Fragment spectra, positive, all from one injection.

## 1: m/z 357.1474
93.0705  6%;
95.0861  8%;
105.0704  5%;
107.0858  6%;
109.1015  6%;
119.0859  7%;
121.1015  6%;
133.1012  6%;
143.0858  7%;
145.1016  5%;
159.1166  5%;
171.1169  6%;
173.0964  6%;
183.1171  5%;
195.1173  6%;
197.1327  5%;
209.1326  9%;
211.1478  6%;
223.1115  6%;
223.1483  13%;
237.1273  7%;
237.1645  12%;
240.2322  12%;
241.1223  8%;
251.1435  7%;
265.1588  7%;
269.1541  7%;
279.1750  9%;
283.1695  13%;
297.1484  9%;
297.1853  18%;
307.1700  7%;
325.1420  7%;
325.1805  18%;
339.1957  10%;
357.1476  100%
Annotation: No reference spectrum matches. No confident formula. Low-mass fragments fit 171.1169 C13H15+, 145.1016 C11H13+, 143.0858 C11H11+, 133.1012 C10H13+, 121.1015 C9H13+, 119.0859 C9H11+, 109.1015 C8H13+, 107.0858 C8H11+, 105.0704 C8H9+, 95.0861 C7H11+, 93.0705 C7H9+. tR 632 s.

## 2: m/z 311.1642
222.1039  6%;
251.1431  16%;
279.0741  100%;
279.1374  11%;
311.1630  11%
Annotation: Tentative composition C20H23O3+. tR 634 s.

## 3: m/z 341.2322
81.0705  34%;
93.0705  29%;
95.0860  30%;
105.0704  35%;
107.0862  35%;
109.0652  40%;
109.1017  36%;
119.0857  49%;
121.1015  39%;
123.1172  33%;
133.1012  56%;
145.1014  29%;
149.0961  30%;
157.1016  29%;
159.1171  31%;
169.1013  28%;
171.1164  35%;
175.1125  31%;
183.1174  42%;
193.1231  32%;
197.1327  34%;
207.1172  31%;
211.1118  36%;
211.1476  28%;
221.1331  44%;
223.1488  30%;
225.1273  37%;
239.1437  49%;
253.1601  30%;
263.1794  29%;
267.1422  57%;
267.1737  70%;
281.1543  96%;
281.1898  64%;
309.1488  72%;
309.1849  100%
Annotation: Likely formula C19H32O5 ([M+H]+, ion C19H33O5+). This scan alone may not settle the call. (p = 0.84). tR 635 s.
Peak assignments: 81.0705: C6H9+; 93.0705: C7H9+; 95.0860: C7H11+; 105.0704: C8H9+; 107.0862: C8H11+; 109.0652: C7H9O+; 109.1017: C8H13+; 119.0857: C9H11+; 121.1015: C9H13+; 123.1172: C9H15+; 133.1012: C10H13+; 145.1014: C11H13+; 149.0961: C10H13O+; 157.1016: C12H13+; 159.1171: C12H15+; 169.1013: C13H13+; 175.1125: C12H15O+; 183.1174: C14H15+; 193.1231: C12H17O2+; 223.1488: C17H19+; 225.1273: C16H17O+; 239.1437: C17H19O+; 253.1601: C18H21O+

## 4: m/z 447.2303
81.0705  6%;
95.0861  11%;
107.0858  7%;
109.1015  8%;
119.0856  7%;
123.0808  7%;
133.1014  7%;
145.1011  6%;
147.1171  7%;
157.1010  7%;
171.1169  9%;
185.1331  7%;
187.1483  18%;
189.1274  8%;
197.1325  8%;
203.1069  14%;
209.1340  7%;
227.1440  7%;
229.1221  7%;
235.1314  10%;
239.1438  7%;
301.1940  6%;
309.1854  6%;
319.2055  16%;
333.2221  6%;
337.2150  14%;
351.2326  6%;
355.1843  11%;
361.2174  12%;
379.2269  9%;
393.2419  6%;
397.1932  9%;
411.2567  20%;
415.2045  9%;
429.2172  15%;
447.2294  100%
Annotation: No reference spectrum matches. No confident formula. Neutral losses: CH4O to 415.2045. Low-mass fragments fit 171.1169 C13H15+, 147.1171 C11H15+, 145.1011 C11H13+, 133.1014 C10H13+, 123.0808 C8H11O+, 119.0856 C9H11+, 109.1015 C8H13+, 107.0858 C8H11+, 95.0861 C7H11+, 81.0705 C6H9+. tR 636 s.

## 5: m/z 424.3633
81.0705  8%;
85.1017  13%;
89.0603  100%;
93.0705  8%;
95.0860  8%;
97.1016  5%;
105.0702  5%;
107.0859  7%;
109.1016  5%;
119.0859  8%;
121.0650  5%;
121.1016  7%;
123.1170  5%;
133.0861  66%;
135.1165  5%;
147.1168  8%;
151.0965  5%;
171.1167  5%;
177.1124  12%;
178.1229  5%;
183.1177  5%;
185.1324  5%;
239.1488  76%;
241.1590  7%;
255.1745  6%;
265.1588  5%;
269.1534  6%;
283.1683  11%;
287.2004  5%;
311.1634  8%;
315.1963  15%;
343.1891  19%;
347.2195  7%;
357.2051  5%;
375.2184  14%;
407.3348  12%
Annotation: [M+NH4]+ of C22H46O6; a weak lead is Laureth-5, CCCCCCCCCCCCOCCOCCOCCOCCOCCO or something close to it. (p = 0.54). tR 637 s.
Peak assignments: 81.0705: C6H9+; 85.1017: C6H13+; 93.0705: C7H9+; 95.0860: C7H11+; 97.1016: C7H13+; 105.0702: C8H9+; 107.0859: C8H11+; 109.1016: C8H13+; 119.0859: C9H11+; 121.0650: C8H9O+; 121.1016: C9H13+; 123.1170: C9H15+; 135.1165: C10H15+; 147.1168: C11H15+; 151.0965: C6H15O4+; 171.1167: C13H15+; 178.1229: C11H16NO+; 185.1324: C14H17+; 239.1488: C10H23O6+
Structure candidates for C22H46O6 [M+NH4]+, most likely first: Laureth-5, CCCCCCCCCCCCOCCOCCOCCOCCOCCO, p=0.54; other, p=0.46

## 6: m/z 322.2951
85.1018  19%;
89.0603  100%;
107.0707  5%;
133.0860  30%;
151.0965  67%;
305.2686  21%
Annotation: [M+NH4]+ of C17H36O4; a weak lead is 2-[2-(2-undecoxyethoxy)ethoxy]ethanol, CCCCCCCCCCCOCCOCCOCCO or something close to it. (p = 0.69). tR 638 s.
Peak assignments: 85.1018: C6H13+; 107.0707: C4H11O3+; 151.0965: C6H15O4+; 305.2686: C17H37O4+
Structure candidates for C17H36O4 [M+NH4]+, most likely first: 2-[2-(2-undecoxyethoxy)ethoxy]ethanol, CCCCCCCCCCCOCCOCCOCCO, p=0.69; 2-[2-[2-(9-methyldecoxy)ethoxy]ethoxy]ethanol, CC(C)CCCCCCCCOCCOCCOCCO, p=0.07; other, p=0.24

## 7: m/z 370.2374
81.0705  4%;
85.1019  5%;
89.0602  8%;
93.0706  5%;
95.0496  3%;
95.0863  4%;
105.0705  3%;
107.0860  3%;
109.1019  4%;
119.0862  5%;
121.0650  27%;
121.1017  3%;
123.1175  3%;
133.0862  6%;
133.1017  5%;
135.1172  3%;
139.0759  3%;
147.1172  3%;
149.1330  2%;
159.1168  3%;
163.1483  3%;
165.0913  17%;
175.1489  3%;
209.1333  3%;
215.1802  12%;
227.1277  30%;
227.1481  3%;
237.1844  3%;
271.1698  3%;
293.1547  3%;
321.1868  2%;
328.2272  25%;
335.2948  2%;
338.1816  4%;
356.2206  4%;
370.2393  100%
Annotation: Tentative composition C23H32NO3+. (p = 0.75). tR 639 s.
Peak assignments: 81.0705: C6H9+; 85.1019: C6H13+; 93.0706: C7H9+; 95.0496: C6H7O+; 95.0863: C7H11+; 105.0705: C8H9+; 107.0860: C8H11+; 109.1019: C8H13+; 119.0862: C9H11+; 121.0650: C8H9O+; 121.1017: C9H13+; 123.1175: C9H15+; 133.1017: C10H13+; 135.1172: C10H15+; 139.0759: C8H11O2+; 147.1172: C11H15+; 149.1330: C11H17+; 159.1168: C12H15+; 163.1483: C12H19+; 165.0913: C10H13O2+; 175.1489: C13H19+; 209.1333: C16H17+; 215.1802: C16H23+; 271.1698: C18H23O2+; 293.1547: C20H21O2+; 321.1868: C22H25O2+; 328.2272: C21H30NO2+; 370.2393: precursor

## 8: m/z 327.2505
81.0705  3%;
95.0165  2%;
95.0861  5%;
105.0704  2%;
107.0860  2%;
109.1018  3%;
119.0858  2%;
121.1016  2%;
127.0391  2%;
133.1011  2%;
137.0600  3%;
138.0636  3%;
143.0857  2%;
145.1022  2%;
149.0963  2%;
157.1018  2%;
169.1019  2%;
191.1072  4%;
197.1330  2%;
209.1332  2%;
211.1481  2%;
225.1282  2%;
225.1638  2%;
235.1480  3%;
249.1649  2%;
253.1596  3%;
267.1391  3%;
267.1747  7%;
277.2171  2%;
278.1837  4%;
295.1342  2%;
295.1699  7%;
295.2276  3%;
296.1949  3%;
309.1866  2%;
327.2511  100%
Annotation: Ion formula C17H36NaO4+; adduct and structure open. This ion alone may not settle the call. tR 639 s.

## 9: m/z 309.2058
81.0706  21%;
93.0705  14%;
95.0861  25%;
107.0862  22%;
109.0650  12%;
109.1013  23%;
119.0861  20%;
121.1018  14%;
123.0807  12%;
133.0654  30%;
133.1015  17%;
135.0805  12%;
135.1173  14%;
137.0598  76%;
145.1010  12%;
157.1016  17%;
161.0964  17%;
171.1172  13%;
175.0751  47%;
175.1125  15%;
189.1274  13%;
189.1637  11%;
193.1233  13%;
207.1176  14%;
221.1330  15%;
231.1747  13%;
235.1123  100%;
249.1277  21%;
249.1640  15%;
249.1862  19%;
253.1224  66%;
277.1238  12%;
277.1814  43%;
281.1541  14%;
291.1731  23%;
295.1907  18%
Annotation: Ion formula C18H29O4+; adduct and structure open. (p = 0.91). tR 640 s.
Peak assignments: 81.0706: C6H9+; 93.0705: C7H9+; 95.0861: C7H11+; 107.0862: C8H11+; 109.0650: C7H9O+; 109.1013: C8H13+; 119.0861: C9H11+; 121.1018: C9H13+; 123.0807: C8H11O+; 133.0654: C9H9O+; 133.1015: C10H13+; 135.0805: C9H11O+; 135.1173: C10H15+; 137.0598: C8H9O2+; 145.1010: C11H13+; 157.1016: C12H13+; 161.0964: C11H13O+; 175.1125: C12H15O+; 189.1274: C13H17O+; 189.1637: C14H21+; 193.1233: C12H17O2+; 207.1176: C16H15+; 221.1330: C17H17+; 231.1747: C16H23O+; 249.1862: C16H25O2+; 277.1814: C17H25O3+; 295.1907: C17H27O4+

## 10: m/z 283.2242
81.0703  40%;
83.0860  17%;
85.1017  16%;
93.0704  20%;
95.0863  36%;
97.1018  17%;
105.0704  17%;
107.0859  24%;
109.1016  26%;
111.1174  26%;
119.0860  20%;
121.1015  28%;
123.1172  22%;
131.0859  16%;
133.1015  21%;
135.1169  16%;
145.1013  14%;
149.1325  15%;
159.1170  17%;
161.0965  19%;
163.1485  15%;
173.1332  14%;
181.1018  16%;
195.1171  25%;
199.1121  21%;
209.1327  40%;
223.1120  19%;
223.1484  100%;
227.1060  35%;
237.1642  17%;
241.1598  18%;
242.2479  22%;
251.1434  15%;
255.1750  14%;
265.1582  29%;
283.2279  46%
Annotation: Tentative composition C17H31O3+. tR 640 s.

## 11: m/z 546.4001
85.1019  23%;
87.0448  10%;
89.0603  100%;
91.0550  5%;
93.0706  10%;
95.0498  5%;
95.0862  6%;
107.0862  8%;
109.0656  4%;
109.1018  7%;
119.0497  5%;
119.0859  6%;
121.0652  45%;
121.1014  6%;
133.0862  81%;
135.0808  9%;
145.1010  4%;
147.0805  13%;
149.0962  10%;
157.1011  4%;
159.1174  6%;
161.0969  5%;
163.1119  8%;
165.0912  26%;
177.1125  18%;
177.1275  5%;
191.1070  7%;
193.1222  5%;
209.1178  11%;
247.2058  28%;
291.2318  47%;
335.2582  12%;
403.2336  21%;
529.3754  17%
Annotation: [M+NH4]+ of C29H52O8; a weak lead is CCCCCCCCCc1ccc(OCCOCCOCCOCCOCCOCCOCCO)cc1 or something close to it. (p = 0.52). tR 640 s.
Peak assignments: 85.1019: C6H13+; 87.0448: C4H7O2+; 91.0550: C7H7+; 93.0706: C7H9+; 95.0498: C6H7O+; 95.0862: C7H11+; 107.0862: C8H11+; 109.0656: C7H9O+; 109.1018: C8H13+; 119.0497: C8H7O+; 119.0859: C9H11+; 121.0652: C8H9O+; 121.1014: C9H13+; 135.0808: C9H11O+; 145.1010: C11H13+; 147.0805: C10H11O+; 149.0962: C10H13O+; 157.1011: C12H13+; 159.1174: C12H15+; 161.0969: C11H13O+; 163.1119: C11H15O+; 165.0912: C10H13O2+; 177.1275: C12H17O+; 191.1070: C12H15O2+; 193.1222: C12H17O2+; 209.1178: C12H17O3+; 247.2058: C17H27O+; 291.2318: C19H31O2+; 403.2336: C20H35O8+; 529.3754: C29H53O8+
Structure candidates for C29H52O8 [M+NH4]+, most likely first: CCCCCCCCCc1ccc(OCCOCCOCCOCCOCCOCCOCCO)cc1, p=0.22; CCCCCCC(C)(C)c1ccc(OCCOCCOCCOCCOCCOCCOCCO)cc1, p=0.18; other, p=0.60

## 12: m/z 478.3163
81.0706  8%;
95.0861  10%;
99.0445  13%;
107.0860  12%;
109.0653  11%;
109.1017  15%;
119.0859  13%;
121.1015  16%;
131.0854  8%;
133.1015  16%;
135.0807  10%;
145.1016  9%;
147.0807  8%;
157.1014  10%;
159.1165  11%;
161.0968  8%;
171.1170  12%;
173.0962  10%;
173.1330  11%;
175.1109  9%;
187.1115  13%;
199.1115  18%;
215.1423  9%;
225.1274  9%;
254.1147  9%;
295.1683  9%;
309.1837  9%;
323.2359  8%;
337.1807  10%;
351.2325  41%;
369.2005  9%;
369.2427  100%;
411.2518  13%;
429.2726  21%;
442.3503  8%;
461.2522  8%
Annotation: Likely formula C27H40O6 ([M+NH4]+, ion C27H44NO6+). (p = 0.84). tR 641 s.
Peak assignments: 81.0706: C6H9+; 95.0861: C7H11+; 99.0445: C5H7O2+; 107.0860: C8H11+; 109.0653: C7H9O+; 109.1017: C8H13+; 119.0859: C9H11+; 121.1015: C9H13+; 131.0854: C10H11+; 133.1015: C10H13+; 135.0807: C9H11O+; 145.1016: C11H13+; 147.0807: C10H11O+; 157.1014: C12H13+; 159.1165: C12H15+; 161.0968: C11H13O+; 171.1170: C13H15+; 173.1330: C13H17+; 187.1115: C13H15O+; 199.1115: C14H15O+; 225.1274: C16H17O+; 351.2325: C24H31O2+; 369.2427: C24H33O3+

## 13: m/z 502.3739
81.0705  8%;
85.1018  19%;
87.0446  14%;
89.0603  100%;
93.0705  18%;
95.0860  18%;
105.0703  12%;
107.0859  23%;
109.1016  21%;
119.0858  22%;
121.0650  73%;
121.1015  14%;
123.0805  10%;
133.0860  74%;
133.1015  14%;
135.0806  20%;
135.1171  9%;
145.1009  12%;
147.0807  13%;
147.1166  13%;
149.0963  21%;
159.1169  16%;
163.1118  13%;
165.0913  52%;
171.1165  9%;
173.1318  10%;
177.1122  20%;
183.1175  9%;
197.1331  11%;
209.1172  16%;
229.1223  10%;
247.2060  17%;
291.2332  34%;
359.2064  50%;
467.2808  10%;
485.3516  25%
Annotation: [M+NH4]+ of C27H48O7; a weak lead is CCCCCCCCCc1ccc(OCCOCCOCCOCCOCCOCCO)cc1 or something close to it. (p = 0.51). tR 642 s.
Peak assignments: 81.0705: C6H9+; 85.1018: C6H13+; 87.0446: C4H7O2+; 93.0705: C7H9+; 95.0860: C7H11+; 105.0703: C8H9+; 107.0859: C8H11+; 109.1016: C8H13+; 119.0858: C9H11+; 121.0650: C8H9O+; 121.1015: C9H13+; 123.0805: C8H11O+; 133.1015: C10H13+; 135.0806: C9H11O+; 135.1171: C10H15+; 145.1009: C11H13+; 147.0807: C10H11O+; 147.1166: C11H15+; 149.0963: C10H13O+; 159.1169: C12H15+; 163.1118: C11H15O+; 165.0913: C10H13O2+; 171.1165: C13H15+; 183.1175: C14H15+; 197.1331: C15H17+; 209.1172: C12H17O3+; 229.1223: C15H17O2+; 247.2060: C17H27O+; 359.2064: C18H31O7+
Structure candidates for C27H48O7 [M+NH4]+, most likely first: CCCCCCC(C)(C)c1ccc(OCCOCCOCCOCCOCCOCCO)cc1, p=0.21; CCCCCCCCCc1ccc(OCCOCCOCCOCCOCCOCCO)cc1, p=0.14; other, p=0.65

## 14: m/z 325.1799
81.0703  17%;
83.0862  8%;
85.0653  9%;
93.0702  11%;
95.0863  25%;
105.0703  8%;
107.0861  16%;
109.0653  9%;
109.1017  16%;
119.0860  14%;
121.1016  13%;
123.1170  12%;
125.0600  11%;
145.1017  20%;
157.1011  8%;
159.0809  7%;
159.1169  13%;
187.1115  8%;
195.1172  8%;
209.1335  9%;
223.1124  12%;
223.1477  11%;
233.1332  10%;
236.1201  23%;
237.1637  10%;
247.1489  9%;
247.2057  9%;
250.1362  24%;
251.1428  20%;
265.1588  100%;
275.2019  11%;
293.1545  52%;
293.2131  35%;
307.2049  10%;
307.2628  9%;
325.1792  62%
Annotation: Tentative composition C21H25O3+. (p = 0.83). tR 642 s.
Peak assignments: 81.0703: C6H9+; 83.0862: C6H11+; 85.0653: C5H9O+; 93.0702: C7H9+; 95.0863: C7H11+; 105.0703: C8H9+; 107.0861: C8H11+; 109.0653: C7H9O+; 109.1017: C8H13+; 119.0860: C9H11+; 121.1016: C9H13+; 123.1170: C9H15+; 125.0600: C7H9O2+; 145.1017: C11H13+; 157.1011: C12H13+; 159.0809: C11H11O+; 159.1169: C12H15+; 187.1115: C13H15O+; 195.1172: C15H15+; 209.1335: C16H17+; 223.1124: C16H15O+; 233.1332: C18H17+; 236.1201: C17H16O+•; 237.1637: C18H21+; 247.1489: C19H19+; 250.1362: C18H18O+•; 265.1588: C19H21O+; 293.1545: C20H21O2+; 325.1792: precursor

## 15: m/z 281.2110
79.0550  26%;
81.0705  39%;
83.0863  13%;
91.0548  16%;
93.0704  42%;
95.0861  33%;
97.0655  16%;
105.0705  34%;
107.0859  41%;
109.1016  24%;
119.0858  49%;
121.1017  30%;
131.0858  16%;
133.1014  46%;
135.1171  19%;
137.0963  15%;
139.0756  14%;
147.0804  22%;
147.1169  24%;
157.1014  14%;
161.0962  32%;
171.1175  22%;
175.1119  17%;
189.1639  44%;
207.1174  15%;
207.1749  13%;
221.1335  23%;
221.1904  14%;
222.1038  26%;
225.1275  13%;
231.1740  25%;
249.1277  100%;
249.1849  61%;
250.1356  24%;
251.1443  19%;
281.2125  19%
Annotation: Ion formula C17H29O3+; adduct and structure open. (p = 0.99). tR 643 s.
Peak assignments: 79.0550: C6H7+; 81.0705: C6H9+; 83.0863: C6H11+; 91.0548: C7H7+; 93.0704: C7H9+; 95.0861: C7H11+; 97.0655: C6H9O+; 105.0705: C8H9+; 107.0859: C8H11+; 109.1016: C8H13+; 119.0858: C9H11+; 121.1017: C9H13+; 131.0858: C10H11+; 133.1014: C10H13+; 135.1171: C10H15+; 137.0963: C9H13O+; 139.0756: C8H11O2+; 147.0804: C10H11O+; 147.1169: C11H15+; 189.1639: C14H21+; 207.1749: C14H23O+; 221.1904: C15H25O+; 249.1849: C16H25O2+; 281.2125: precursor

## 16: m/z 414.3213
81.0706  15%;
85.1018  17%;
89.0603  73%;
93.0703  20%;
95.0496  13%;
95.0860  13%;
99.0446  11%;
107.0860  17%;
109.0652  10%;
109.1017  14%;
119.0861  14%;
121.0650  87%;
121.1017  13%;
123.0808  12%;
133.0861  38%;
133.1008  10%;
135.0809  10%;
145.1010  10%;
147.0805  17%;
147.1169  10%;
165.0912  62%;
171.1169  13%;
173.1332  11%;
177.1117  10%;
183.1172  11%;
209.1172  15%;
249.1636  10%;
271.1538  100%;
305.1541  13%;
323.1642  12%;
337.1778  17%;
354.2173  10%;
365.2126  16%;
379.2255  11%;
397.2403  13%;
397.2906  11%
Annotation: Likely formula C23H40O5 ([M+NH4]+, ion C23H44NO5+). (p = 0.92). tR 644 s.
Peak assignments: 81.0706: C6H9+; 85.1018: C6H13+; 93.0703: C7H9+; 95.0496: C6H7O+; 95.0860: C7H11+; 99.0446: C5H7O2+; 107.0860: C8H11+; 109.0652: C7H9O+; 109.1017: C8H13+; 119.0861: C9H11+; 121.0650: C8H9O+; 121.1017: C9H13+; 123.0808: C8H11O+; 133.1008: C10H13+; 135.0809: C9H11O+; 145.1010: C11H13+; 147.0805: C10H11O+; 147.1169: C11H15+; 165.0912: C10H13O2+; 171.1169: C13H15+; 173.1332: C13H17+; 183.1172: C14H15+; 209.1172: C12H17O3+
Structure candidates for C23H40O5 [M+NH4]+, most likely first: CCCCCCC(C)(C)c1ccc(OCCOCCOCCOCCO)cc1, p=0.30; other, p=0.70

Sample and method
Source given for the study: environmental samples
Mass spectrometer: Q Exactive
Preparation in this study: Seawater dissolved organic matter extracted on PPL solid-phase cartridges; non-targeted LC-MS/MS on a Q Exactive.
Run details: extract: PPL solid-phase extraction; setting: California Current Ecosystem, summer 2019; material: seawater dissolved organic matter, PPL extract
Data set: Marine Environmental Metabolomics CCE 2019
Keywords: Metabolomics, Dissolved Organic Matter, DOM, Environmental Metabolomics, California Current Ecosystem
